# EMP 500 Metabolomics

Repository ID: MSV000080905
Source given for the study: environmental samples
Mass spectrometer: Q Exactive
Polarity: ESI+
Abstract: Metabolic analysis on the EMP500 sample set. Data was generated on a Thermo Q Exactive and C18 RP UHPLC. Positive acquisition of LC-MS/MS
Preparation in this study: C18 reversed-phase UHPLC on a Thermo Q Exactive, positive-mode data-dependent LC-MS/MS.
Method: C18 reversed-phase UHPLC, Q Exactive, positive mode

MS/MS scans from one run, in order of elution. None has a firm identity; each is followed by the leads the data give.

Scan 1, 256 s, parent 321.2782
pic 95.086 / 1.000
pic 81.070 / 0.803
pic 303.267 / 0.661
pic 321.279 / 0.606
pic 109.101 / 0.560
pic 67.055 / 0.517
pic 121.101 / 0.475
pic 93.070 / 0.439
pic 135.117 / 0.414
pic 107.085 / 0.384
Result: A weak lead: FA 21:3, C21H36O2, [M+H]+.
Annotated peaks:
  67.055: C5H7+
  81.070: C6H9+
  93.070: C7H9+
  95.086: C7H11+
  107.085: C8H11+
  109.101: C8H13+
  121.101: C9H13+
  135.117: C10H15+
  303.267: C21H35O+ (loss of H2O)
  321.279: precursor

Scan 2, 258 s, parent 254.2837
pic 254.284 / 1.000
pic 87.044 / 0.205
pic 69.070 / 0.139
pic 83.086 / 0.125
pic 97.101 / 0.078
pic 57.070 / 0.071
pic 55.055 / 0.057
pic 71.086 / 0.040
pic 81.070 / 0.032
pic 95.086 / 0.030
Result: The ion is C17H36N+.
Annotated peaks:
  55.055: C4H7+
  57.070: C4H9+
  69.070: C5H9+
  71.086: C5H11+
  81.070: C6H9+
  83.086: C6H11+
  95.086: C7H11+
  97.101: C7H13+
  254.284: precursor

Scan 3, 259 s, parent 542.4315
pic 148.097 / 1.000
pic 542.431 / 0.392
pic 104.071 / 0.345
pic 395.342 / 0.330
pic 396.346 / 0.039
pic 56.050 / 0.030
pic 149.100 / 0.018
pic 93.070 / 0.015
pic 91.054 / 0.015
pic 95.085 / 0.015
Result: Low-mass fragments fit 148.097 C6H14NO3+, 104.071 C4H10NO2+. Ranked ion formulas (unconfirmed): C31H61NO4P+, score 0.33; C33H56N3O3+, score 0.31.

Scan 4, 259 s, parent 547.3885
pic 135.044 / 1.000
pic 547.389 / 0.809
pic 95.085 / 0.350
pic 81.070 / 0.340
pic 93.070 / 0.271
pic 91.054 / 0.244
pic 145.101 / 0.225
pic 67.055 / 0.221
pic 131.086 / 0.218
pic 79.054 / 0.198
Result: Low-mass fragments fit 145.101 C11H13+, 131.086 C10H11+, 95.085 C7H11+, 93.070 C7H9+, 91.054 C7H7+, 81.070 C6H9+, 79.054 C6H7+, 67.055 C5H7+. Commonly read as 91.054 (benzyl or tropylium), though other structures fit. Ranked ion formulas (unconfirmed): C35H51N2O3+, score 0.32.

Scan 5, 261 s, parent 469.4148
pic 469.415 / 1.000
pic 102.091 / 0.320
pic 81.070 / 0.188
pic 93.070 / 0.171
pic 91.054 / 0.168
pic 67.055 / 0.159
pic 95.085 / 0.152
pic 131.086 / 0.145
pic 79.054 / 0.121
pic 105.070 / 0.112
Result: Ranked ion formulas (unconfirmed): C31H53N2O+, score 0.51. Top candidate: [M+H]+ of C31H52N2O. If C31H53N2O+: peaks explained: 131.086 C10H11+, 105.070 C8H9+, 102.091 C5H12NO+, 95.085 C7H11+, 93.070 C7H9+, 91.054 C7H7+, 81.070 C6H9+, 79.054 C6H7+, 67.055 C5H7+.

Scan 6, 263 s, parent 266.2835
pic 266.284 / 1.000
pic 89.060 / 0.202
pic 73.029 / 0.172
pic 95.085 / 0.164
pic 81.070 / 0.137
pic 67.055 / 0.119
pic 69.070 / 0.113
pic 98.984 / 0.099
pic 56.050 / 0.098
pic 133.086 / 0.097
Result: The ion is C18H36N+.
Annotated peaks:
  56.050: C3H6N+
  67.055: C5H7+
  69.070: C5H9+
  81.070: C6H9+
  95.085: C7H11+
  266.284: precursor

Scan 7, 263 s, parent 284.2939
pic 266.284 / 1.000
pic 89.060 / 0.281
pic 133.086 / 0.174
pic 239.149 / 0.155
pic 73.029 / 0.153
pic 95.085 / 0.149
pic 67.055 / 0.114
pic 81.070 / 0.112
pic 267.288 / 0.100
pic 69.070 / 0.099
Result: Likely formula C18H37NO ([M+H]+, ion C18H38NO+).
Annotated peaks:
  67.055: C5H7+
  69.070: C5H9+
  81.070: C6H9+
  95.085: C7H11+
  266.284: C18H36N+ (loss of H2O)

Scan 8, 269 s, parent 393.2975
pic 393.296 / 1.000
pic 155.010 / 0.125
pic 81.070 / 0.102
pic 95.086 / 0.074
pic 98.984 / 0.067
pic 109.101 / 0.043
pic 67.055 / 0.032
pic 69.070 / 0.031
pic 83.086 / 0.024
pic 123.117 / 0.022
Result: Low-mass fragments fit 123.117 C9H15+, 109.101 C8H13+, 95.086 C7H11+, 83.086 C6H11+, 81.070 C6H9+, 69.070 C5H9+, 67.055 C5H7+.

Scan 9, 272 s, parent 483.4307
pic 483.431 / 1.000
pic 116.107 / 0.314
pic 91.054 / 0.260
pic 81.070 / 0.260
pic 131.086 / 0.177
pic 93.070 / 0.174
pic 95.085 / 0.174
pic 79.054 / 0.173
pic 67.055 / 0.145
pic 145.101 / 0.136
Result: Ranked ion formulas (unconfirmed): C32H55N2O+, score 0.72. Top candidate: [M+H]+ of C32H54N2O. If C32H55N2O+: main product ions: 145.101 C11H13+, 131.086 C10H11+, 116.107 C6H14NO+, 95.085 C7H11+, 93.070 C7H9+, 91.054 C7H7+, 81.070 C6H9+, 79.054 C6H7+, 67.055 C5H7+.

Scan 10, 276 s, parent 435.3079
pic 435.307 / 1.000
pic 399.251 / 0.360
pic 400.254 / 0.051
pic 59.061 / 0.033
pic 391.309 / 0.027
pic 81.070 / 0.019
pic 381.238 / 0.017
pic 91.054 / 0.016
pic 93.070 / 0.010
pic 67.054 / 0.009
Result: Low-mass fragments fit 81.070 C6H9+, 59.061 C2H7N2+.

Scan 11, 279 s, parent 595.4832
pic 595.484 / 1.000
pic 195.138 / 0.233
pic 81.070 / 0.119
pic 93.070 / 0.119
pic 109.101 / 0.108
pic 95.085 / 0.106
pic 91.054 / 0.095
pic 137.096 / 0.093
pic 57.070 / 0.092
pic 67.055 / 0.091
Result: Low-mass fragments fit 137.096 C9H13O+, 109.101 C8H13+, 95.085 C7H11+, 93.070 C7H9+, 91.054 C7H7+, 81.070 C6H9+, 67.055 C5H7+, 57.070 C4H9+. Commonly read as 91.054 (benzyl or tropylium), though other structures fit. Ranked ion formulas (unconfirmed): C38H63N2O3+, score 0.34.

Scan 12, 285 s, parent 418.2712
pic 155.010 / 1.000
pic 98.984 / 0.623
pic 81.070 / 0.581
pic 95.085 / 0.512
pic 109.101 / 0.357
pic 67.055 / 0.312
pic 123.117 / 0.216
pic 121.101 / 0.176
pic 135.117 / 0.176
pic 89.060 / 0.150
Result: Low-mass fragments fit 135.117 C10H15+, 123.117 C9H15+, 121.101 C9H13+, 109.101 C8H13+, 95.085 C7H11+, 89.060 C4H9O2+, 81.070 C6H9+, 67.055 C5H7+. Ranked ion formulas (unconfirmed): C21H41NO5P+, score 0.23.

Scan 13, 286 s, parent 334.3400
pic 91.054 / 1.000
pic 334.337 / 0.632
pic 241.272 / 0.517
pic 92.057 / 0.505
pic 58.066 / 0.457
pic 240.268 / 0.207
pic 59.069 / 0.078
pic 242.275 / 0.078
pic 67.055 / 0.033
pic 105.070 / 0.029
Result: Low-mass fragments fit 91.054 C7H7+, 58.066 C3H8N+. Commonly read as 91.054 (benzyl or tropylium), though other structures fit.

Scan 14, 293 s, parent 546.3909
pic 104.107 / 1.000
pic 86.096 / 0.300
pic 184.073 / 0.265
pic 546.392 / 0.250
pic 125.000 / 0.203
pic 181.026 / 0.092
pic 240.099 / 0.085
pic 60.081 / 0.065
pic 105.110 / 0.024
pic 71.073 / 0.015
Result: A weak lead: LPC O-21:3, C29H56NO6P, [M+H]+.
Annotated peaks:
  60.081: C3H10N+
  86.096: C5H12N+
  104.107: C5H14NO+
  125.000: C2H6O4P+
  181.026: C5H10O5P+
  184.073: C5H15NO4P+
  240.099: C8H19NO5P+
  546.392: precursor

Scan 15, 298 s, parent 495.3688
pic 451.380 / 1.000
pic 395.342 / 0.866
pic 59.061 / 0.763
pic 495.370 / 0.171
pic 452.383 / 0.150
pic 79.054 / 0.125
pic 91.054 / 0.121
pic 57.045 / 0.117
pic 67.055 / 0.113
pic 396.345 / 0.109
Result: Precursor loses CO2 to 451.380. Low-mass fragments fit 91.054 C7H7+, 79.054 C6H7+, 67.055 C5H7+, 59.061 C2H7N2+, 57.045 C2H5N2+. Ranked ion formulas (unconfirmed): C30H47N4O2+, score 0.08.

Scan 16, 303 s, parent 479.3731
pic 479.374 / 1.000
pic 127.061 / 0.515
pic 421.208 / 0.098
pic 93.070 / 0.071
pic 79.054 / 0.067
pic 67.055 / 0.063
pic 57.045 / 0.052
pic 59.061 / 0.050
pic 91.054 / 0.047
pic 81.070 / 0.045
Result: The ion is C29H51O5+. This scan alone may not settle the call.

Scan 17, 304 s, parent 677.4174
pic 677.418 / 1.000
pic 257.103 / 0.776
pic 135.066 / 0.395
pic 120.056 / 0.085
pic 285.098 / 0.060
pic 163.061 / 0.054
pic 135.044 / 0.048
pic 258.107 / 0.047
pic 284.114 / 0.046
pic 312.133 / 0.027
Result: Low-mass fragments fit 135.066 C6H7N4+, 120.056 C6H6N3+.

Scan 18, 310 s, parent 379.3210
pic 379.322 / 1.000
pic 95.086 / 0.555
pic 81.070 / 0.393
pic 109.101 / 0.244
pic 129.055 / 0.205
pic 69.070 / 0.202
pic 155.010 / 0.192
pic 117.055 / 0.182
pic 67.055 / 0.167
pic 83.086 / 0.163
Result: Tentative composition C24H43O3+.
Annotated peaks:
  67.055: C5H7+
  69.070: C5H9+
  81.070: C6H9+
  83.086: C6H11+
  95.086: C7H11+
  109.101: C8H13+
  117.055: C5H9O3+
  129.055: C6H9O3+
  379.322: precursor

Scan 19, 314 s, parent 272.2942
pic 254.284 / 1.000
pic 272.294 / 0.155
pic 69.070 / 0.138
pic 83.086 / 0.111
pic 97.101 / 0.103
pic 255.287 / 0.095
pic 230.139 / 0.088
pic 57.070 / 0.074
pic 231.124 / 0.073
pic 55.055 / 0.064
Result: A weak lead: SPB 17:0;O, C17H37NO, [M+H]+.
Annotated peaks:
  55.055: C4H7+
  57.070: C4H9+
  69.070: C5H9+
  83.086: C6H11+
  97.101: C7H13+
  254.284: C17H36N+ (loss of H2O)
  272.294: precursor

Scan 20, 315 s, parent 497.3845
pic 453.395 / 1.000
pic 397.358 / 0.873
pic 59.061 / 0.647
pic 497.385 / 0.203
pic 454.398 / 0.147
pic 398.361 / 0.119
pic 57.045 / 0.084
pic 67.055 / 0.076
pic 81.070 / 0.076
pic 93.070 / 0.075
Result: Precursor loses CO2 to 453.395. Low-mass fragments fit 93.070 C7H9+, 81.070 C6H9+, 67.055 C5H7+, 59.061 C2H7N2+, 57.045 C2H5N2+.

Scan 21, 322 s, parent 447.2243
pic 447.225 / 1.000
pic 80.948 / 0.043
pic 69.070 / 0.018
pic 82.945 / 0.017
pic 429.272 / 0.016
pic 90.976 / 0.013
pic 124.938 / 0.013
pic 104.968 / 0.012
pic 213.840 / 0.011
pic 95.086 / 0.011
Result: Low-mass fragments fit 95.086 C7H11+, 69.070 C5H9+.

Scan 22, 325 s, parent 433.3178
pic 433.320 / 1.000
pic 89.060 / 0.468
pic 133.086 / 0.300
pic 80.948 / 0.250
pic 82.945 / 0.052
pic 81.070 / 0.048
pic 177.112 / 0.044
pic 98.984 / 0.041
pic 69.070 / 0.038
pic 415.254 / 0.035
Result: Low-mass fragments fit 133.086 C6H13O3+, 89.060 C4H9O2+, 81.070 C6H9+, 69.070 C5H9+. Commonly read as 133.086 (polyethylene glycol unit), 89.060 (polyethylene glycol unit), though other structures fit.

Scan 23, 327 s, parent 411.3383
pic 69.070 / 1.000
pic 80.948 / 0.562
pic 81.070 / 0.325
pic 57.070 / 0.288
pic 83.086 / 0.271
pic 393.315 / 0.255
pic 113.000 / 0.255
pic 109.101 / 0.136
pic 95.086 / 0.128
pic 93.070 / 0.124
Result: Low-mass fragments fit 109.101 C8H13+, 95.086 C7H11+, 93.070 C7H9+, 83.086 C6H11+, 81.070 C6H9+, 69.070 C5H9+, 57.070 C4H9+.

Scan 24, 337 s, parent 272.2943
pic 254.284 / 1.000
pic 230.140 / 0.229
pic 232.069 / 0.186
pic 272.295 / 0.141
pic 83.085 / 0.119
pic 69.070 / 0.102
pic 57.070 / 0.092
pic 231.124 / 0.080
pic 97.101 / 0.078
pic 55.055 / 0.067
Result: A weak lead: SPB 17:0;O, C17H37NO, [M+H]+.
Annotated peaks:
  55.055: C4H7+
  57.070: C4H9+
  69.070: C5H9+
  83.085: C6H11+
  97.101: C7H13+
  254.284: C17H36N+ (loss of H2O)
  272.295: precursor

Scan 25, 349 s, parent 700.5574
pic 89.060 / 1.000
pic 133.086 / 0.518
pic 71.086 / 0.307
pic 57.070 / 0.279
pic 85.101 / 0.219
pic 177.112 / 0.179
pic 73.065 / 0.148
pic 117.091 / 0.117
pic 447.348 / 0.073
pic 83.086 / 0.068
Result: [M+NH4]+ of C36H74O11; a weak lead is CCCCCCCCCCCCCCCCOCCOCCOCCOCCOCCOCCOCCOCCOCCOCCO or something close to it. Likely class: Organooxygen compounds.
Annotated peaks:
  57.070: C4H9+
  71.086: C5H11+
  73.065: C4H9O+
  83.086: C6H11+
  85.101: C6H13+
  89.060: C4H9O2+
  117.091: C6H13O2+
  133.086: C6H13O3+
  177.112: C8H17O4+
Chance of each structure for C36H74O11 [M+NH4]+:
  CCCCCCCCCCCCCCCCOCCOCCOCCOCCOCCOCCOCCOCCOCCOCCO: 0.40
  none of these: 0.60

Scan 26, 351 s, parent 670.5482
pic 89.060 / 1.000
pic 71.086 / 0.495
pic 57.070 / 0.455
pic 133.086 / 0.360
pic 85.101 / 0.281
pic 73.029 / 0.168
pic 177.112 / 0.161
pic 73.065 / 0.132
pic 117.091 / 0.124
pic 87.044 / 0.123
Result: Likely formula C35H72O10 ([M+NH4]+, ion C35H76NO10+). Likely class: Organooxygen compounds.
Annotated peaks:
  57.070: C4H9+
  71.086: C5H11+
  73.029: C3H5O2+
  73.065: C4H9O+
  85.101: C6H13+
  87.044: C4H7O2+
  117.091: C6H13O2+
Chance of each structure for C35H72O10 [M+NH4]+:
  CCCCCCCCCCCCOCC(C)OCC(C)OCC(C)OCC(C)OCC(C)OCCOCCOCCOCCO: 0.07
  CCCCCCCCCCCCOCCOCCOCCOCCOCCOCCOCCOCCOCCOCCCCC: 0.07
  CCCCCCCCCCCCOCCOCCOCCOCCOC(C)COC(C)COC(C)COC(C)COC(C)CO: 0.05
  CCCCCCCCCCCCOCCOCCOCCOCCOCCOCCOCCOCCOCCOCC(C)CC: 0.05
  none of these: 0.76

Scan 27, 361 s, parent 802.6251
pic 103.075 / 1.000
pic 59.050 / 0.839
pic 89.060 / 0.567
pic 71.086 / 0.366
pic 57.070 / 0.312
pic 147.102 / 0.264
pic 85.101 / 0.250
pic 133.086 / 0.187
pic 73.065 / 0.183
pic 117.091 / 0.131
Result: [M+NH4]+ of C41H84O13; a weak lead is CCCCCCCCCCCCCCCCOCCOCCOCCOCCOCCOCCOCCOCCOCCOCCOCCOCCOC or something close to it. Likely class: Organooxygen compounds.
Annotated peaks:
  57.070: C4H9+
  59.050: C3H7O+
  71.086: C5H11+
  73.065: C4H9O+
  85.101: C6H13+
  89.060: C4H9O2+
  103.075: C5H11O2+
  117.091: C6H13O2+
  133.086: C6H13O3+
  147.102: C7H15O3+
Chance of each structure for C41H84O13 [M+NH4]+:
  CCCCCCCCCCCCCCCCOCCOCCOCCOCCOCCOCCOCCOCCOCCOCCOCCOCCOC: 0.43
  none of these: 0.57

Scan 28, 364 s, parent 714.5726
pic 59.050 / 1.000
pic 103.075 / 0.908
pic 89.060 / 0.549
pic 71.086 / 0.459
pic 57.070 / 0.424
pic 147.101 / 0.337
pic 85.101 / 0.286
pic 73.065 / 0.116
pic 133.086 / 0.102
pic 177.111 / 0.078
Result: Likely formula C37H76O11 ([M+NH4]+, ion C37H80NO11+). Likely class: Organooxygen compounds.
Annotated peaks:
  57.070: C4H9+
  59.050: C3H7O+
  71.086: C5H11+
  73.065: C4H9O+
  85.101: C6H13+
  103.075: C5H11O2+
  147.101: C7H15O3+
Chance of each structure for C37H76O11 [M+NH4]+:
  CCCCCCCCCCCCCOCC(C)OCC(C)OCC(C)OCC(C)OCCOCCOCCOCCOCCOCCO: 0.30
  CCCCCCCCCCCCCCOCC(C)OCC(C)OCC(C)OCCOCCOCCOCCOCCOCCOCCO: 0.05
  none of these: 0.65

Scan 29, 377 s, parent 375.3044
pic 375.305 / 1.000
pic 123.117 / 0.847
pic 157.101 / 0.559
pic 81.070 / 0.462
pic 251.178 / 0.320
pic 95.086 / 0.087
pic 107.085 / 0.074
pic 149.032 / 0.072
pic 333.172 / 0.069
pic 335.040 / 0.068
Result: Tentative composition C28H39+. This scan alone may not settle the call.
Annotated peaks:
  81.070: C6H9+
  95.086: C7H11+
  107.085: C8H11+
  123.117: C9H15+
  157.101: C12H13+
  251.178: C19H23+
  375.305: precursor
